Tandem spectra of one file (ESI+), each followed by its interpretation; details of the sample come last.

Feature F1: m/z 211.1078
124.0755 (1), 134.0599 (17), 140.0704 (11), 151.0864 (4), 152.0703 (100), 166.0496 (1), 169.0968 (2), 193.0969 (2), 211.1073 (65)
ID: [M+H]+ of C10H14N2O3; best candidate, uncertain: CC(=O)NCc1c(CO)cnc(C)c1O. Class: Pyridines and derivatives. (p = 0.65). Observed at 1.0 min.
Peak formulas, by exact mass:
  211.1073 C10H15N2O3+ precursor
  152.0703 C8H10NO2+
  140.0704 C7H10NO2+
  134.0599 C8H8NO+
Possible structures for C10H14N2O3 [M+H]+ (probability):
  CC(=O)NCc1c(CO)cnc(C)c1O 65%
  CC(=O)NCc1c(C)cc(C)n(O)c1=O 4%
  CC(=O)OCc1cnc(C)c(O)c1CN 4%
  other 27%

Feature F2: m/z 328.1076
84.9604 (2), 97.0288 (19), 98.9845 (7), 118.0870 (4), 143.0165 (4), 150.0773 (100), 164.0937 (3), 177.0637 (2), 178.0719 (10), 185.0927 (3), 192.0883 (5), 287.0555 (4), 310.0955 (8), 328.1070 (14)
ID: Likely formula C12H17N5O4S ([M+H]+, ion C12H18N5O4S+). Class: 5'-deoxyribonucleosides. (p = 0.87). Observed at 1.0 min.
Peak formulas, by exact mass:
  328.1070 C12H18N5O4S+ precursor
  192.0883 C8H10N5O+
  178.0719 C7H8N5O+
  150.0773 C6H8N5+
  97.0288 C5H5O2+

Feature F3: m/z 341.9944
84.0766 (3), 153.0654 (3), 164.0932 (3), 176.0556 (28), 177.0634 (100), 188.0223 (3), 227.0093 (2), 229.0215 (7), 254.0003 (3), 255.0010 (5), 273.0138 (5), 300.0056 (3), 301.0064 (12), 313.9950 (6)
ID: Candidate ion formulas, none certain: C9H12NO9S2+ 0.10. Observed at 1.1 min.

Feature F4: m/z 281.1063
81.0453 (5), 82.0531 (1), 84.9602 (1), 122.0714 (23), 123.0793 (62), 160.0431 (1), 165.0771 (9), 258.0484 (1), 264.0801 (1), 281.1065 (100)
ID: [M+H]+ of C12H16N4O2S; best candidate, uncertain: Cc1ncc(Cn2c(C)c(CCO)sc2=O)c(N)n1. (p = 0.66). Observed at 1.1 min.
Peak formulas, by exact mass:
  281.1065 C12H17N4O2S+ precursor
  165.0771 C7H9N4O+
  123.0793 C6H9N3+•
  122.0714 C6H8N3+
  81.0453 C4H5N2+
Possible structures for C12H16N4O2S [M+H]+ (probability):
  Cc1ncc(Cn2c(C)c(CCO)sc2=O)c(N)n1 66%
  other 34%

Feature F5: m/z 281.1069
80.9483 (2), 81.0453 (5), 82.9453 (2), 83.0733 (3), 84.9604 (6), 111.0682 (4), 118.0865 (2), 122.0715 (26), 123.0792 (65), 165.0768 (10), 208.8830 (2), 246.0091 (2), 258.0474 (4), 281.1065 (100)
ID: [M+H]+ of C12H16N4O2S; best candidate, uncertain: Cc1ncc(Cn2c(C)c(CCO)sc2=O)c(N)n1. (p = 0.63). Observed at 1.0 min.
Peak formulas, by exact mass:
  281.1065 C12H17N4O2S+ precursor
  165.0768 C7H9N4O+
  123.0792 C6H9N3+•
  122.0715 C6H8N3+
  81.0453 C4H5N2+
Possible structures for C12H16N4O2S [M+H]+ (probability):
  Cc1ncc(Cn2c(C)c(CCO)sc2=O)c(N)n1 63%
  other 37%

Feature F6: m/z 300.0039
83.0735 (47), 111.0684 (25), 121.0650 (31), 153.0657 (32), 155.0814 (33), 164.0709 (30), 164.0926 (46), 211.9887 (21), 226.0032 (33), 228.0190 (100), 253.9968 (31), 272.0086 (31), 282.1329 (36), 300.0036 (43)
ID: Likely iron adduct ion: FeC9H12N2O6+. (p = 0.79). Observed at 1.0 min.

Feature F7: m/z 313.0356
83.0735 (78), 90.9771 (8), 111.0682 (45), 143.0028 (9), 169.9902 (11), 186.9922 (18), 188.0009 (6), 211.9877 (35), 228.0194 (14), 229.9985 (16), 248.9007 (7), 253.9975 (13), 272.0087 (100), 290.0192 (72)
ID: Likely iron adduct ion: FeC7H18N4O4Cl+. (p = 0.75). Observed at 1.0 min.

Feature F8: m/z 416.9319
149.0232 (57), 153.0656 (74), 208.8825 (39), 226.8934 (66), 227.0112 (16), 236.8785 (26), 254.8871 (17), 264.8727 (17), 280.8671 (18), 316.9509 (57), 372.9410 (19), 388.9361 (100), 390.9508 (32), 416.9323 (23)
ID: Likely inorganic or metal-containing ion. (p = 0.80). Observed at 1.0 min.

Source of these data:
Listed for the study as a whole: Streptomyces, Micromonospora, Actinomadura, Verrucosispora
Acquired on: Q Exactive
Study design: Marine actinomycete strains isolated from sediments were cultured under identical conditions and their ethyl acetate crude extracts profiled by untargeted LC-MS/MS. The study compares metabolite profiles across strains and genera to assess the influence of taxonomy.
Strain: PTE-061
Material: bacterial culture crude extract
Time: 7 days
Extract: ethyl acetate
Method: Q Exactive, C18, positive mode
Medium: medium A1
Project: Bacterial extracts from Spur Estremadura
